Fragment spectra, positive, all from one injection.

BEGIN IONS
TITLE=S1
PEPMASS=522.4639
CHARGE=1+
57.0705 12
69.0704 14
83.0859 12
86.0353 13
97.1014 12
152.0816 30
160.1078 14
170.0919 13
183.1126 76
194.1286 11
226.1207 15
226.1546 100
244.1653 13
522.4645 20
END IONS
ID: Small ions: 160.1078 C6H14N3O2+, 152.0816 C7H10N3O+, 97.1014 C7H13+, 83.0859 C6H11+, 69.0704 C5H9+, 57.0705 C4H9+. Formula: undetermined. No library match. Observed at 7.2 min.

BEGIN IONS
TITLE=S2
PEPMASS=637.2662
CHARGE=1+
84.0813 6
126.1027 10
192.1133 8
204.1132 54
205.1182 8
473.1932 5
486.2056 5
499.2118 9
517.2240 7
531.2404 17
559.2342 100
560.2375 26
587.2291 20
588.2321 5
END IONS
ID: Small ions: 84.0813 C5H10N+. Formula: undetermined. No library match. Observed at 7.1 min.

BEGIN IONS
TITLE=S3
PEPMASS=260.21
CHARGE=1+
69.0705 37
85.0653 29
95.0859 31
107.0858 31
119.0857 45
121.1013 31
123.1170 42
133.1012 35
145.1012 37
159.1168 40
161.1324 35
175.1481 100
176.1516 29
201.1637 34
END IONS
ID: Best ion formula, uncertain: C18H27O+. What was isolated is the M+1 isotope of that ion. Observed at 7.0 min.

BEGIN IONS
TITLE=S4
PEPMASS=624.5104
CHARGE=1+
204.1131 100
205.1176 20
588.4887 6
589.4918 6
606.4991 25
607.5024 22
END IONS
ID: Formula: undetermined. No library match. Observed at 7.1 min.

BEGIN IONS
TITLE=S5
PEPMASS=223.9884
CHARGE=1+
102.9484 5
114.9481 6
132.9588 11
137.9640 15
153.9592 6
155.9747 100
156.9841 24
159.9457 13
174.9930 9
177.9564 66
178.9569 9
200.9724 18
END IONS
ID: Reads as inorganic or metal-containing ion. Observed at 7.1 min.

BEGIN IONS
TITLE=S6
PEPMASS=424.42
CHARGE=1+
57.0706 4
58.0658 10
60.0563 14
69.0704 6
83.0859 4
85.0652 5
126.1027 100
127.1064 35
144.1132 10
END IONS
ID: Small ions: 144.1132 C6H14N3O+, 69.0704 C5H9+, 58.0658 C3H8N+. Formula: undetermined. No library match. Observed at 7.1 min.

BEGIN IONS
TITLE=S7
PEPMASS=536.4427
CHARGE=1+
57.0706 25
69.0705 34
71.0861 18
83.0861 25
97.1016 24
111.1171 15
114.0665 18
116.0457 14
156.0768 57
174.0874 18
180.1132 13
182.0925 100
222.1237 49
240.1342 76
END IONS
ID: Small ions: 174.0874 C6H12N3O3+, 156.0768 C6H10N3O2+, 114.0665 C4H8N3O+, 111.1171 C8H15+, 97.1016 C7H13+, 83.0861 C6H11+, 71.0861 C5H11+, 69.0705 C5H9+. Formula: undetermined. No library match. Observed at 7.0 min.

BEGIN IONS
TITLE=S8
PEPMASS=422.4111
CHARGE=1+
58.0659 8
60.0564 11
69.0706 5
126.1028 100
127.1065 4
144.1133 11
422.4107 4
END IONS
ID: Small ions: 144.1133 C6H14N3O+. Formula: undetermined. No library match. Observed at 7.0 min.

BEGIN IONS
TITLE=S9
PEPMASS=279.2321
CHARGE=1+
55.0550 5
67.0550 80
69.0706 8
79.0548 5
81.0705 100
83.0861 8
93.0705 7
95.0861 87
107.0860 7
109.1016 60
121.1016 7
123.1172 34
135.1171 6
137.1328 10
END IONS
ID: Small ions: 137.1328 C10H17+, 135.1171 C10H15+, 123.1172 C9H15+, 121.1016 C9H13+, 109.1016 C8H13+, 107.0860 C8H11+, 95.0861 C7H11+, 93.0705 C7H9+, 83.0861 C6H11+, 81.0705 C6H9+. Formula: undetermined. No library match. Observed at 7.0 min.

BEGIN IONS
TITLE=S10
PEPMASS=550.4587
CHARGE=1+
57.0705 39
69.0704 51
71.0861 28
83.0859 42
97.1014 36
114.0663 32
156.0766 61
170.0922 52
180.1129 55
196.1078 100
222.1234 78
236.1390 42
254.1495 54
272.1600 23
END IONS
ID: Small ions: 170.0922 C7H12N3O2+, 156.0766 C6H10N3O2+, 114.0663 C4H8N3O+, 97.1014 C7H13+, 83.0859 C6H11+, 71.0861 C5H11+, 69.0704 C5H9+, 57.0705 C4H9+. Formula: undetermined. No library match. Observed at 7.2 min.

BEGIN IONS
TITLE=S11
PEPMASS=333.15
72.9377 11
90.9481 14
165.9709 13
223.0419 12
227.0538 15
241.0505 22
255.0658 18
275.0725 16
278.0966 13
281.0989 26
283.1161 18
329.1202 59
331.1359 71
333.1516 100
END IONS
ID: Probably not a sample metabolite as such: iron adduct ion, FeC16H27N3O+. A better scan would help confirm this. Observed at 7.0 min.

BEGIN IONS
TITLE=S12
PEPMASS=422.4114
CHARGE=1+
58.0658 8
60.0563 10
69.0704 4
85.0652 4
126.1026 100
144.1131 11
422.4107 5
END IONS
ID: Small ions: 144.1131 C6H14N3O+, 58.0658 C3H8N+. Formula: undetermined. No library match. Observed at 7.1 min.

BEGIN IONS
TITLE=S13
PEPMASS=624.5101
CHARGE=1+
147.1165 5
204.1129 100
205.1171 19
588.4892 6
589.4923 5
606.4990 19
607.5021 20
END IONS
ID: Formula: undetermined. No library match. Observed at 7.2 min.

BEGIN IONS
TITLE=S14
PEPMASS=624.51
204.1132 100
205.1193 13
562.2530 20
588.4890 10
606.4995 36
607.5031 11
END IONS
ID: Formula: undetermined. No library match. Observed at 7.1 min.

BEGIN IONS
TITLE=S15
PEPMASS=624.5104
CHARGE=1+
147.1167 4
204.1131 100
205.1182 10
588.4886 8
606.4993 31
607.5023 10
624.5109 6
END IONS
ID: Formula: undetermined. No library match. Observed at 7.2 min.

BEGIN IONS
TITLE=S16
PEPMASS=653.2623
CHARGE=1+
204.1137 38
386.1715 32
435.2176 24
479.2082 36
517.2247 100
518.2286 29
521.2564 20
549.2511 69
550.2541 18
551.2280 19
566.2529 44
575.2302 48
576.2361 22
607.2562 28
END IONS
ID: Formula: undetermined. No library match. Observed at 7.1 min.

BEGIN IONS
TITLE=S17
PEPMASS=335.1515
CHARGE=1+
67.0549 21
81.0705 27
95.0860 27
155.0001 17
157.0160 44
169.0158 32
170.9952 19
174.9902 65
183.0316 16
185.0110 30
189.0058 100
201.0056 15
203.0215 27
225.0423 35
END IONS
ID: Probably not a sample metabolite as such: nickel adduct ion, NiC16H27N3O+. A better scan would help confirm this. Observed at 7.1 min.

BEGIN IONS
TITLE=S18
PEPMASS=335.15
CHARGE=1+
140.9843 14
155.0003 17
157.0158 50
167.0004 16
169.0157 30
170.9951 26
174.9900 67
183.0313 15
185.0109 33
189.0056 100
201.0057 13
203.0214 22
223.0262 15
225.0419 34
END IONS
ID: Probably not a sample metabolite as such: nickel adduct ion, NiC16H27N3O+. Observed at 7.0 min.

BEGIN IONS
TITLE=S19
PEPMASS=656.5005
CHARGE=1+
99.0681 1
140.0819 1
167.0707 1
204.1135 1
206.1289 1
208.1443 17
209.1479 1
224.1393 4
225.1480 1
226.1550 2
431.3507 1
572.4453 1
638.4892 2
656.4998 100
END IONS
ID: Small ions: 167.0707 C9H11O3+, 140.0819 C6H10N3O+. Formula: undetermined. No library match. Observed at 7.2 min.

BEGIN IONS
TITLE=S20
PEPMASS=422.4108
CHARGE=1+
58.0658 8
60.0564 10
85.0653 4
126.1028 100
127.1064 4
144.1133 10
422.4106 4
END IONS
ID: Small ions: 144.1133 C6H14N3O+. Formula: undetermined. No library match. Observed at 7.0 min.

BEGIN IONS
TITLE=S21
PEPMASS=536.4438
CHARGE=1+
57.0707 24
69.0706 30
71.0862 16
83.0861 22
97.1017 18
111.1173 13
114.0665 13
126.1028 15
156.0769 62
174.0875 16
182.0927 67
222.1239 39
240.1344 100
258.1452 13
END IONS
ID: Small ions: 174.0875 C6H12N3O3+, 156.0769 C6H10N3O2+, 114.0665 C4H8N3O+, 111.1173 C8H15+, 97.1017 C7H13+, 83.0861 C6H11+, 71.0862 C5H11+, 69.0706 C5H9+. Formula: undetermined. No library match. Observed at 7.0 min.

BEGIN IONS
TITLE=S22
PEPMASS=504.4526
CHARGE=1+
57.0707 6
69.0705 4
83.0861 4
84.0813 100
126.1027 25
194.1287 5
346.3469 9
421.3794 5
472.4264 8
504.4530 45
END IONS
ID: Small ions: 84.0813 C5H10N+. Formula: undetermined. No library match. Observed at 7.1 min.

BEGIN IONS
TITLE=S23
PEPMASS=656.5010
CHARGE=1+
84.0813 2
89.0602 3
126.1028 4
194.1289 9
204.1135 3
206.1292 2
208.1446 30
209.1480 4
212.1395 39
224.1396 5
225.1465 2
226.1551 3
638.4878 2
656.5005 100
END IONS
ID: Small ions: 89.0602 C4H9O2+, 84.0813 C5H10N+. Formula: undetermined. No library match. Observed at 7.2 min.

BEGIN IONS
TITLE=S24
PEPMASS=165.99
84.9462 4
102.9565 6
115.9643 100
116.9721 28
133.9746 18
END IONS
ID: Reads as inorganic or metal-containing ion. Observed at 7.2 min.

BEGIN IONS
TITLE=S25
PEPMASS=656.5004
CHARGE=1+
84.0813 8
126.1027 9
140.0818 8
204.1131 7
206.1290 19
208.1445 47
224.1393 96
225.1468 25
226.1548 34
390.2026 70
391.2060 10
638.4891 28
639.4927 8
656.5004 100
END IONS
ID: Small ions: 140.0818 C6H10N3O+, 84.0813 C5H10N+. Formula: undetermined. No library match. Observed at 7.0 min.

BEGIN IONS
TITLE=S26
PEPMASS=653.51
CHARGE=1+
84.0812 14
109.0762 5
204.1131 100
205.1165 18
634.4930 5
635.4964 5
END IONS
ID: Small ions: 109.0762 C6H9N2+, 84.0812 C5H10N+. Formula: undetermined. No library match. Observed at 6.9 min.

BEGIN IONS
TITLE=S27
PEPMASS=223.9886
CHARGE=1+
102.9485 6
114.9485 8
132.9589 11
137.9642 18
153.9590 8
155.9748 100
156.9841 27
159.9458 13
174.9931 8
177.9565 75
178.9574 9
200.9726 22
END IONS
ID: Reads as inorganic or metal-containing ion. Observed at 7.2 min.

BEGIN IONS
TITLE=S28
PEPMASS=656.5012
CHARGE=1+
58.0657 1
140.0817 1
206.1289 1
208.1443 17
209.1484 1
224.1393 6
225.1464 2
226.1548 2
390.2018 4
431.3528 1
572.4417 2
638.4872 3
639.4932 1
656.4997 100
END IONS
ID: Small ions: 140.0817 C6H10N3O+, 58.0657 C3H8N+. Formula: undetermined. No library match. Observed at 7.1 min.

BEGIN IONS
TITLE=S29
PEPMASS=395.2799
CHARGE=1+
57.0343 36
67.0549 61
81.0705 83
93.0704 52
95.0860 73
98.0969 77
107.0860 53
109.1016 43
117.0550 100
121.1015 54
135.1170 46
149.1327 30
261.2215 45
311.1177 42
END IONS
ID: Small ions: 149.1327 C11H17+, 135.1170 C10H15+, 121.1015 C9H13+, 117.0550 C5H9O3+, 109.1016 C8H13+, 107.0860 C8H11+, 98.0969 C6H12N+, 95.0860 C7H11+, 93.0704 C7H9+, 81.0705 C6H9+, 67.0549 C5H7+. Formula: undetermined. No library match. Observed at 7.1 min.

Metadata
Species: Euphorbiaceae
MS platform: Q-Exactive Plus
Study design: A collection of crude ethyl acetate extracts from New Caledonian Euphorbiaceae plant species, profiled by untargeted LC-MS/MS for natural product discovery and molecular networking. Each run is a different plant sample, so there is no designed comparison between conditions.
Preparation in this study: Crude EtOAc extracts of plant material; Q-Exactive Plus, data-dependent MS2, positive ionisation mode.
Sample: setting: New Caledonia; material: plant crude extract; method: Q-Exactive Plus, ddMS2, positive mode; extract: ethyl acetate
Study: New Caledonian Euphorbiaceae part1
Tags: euphorbiaceae, new-caledonia
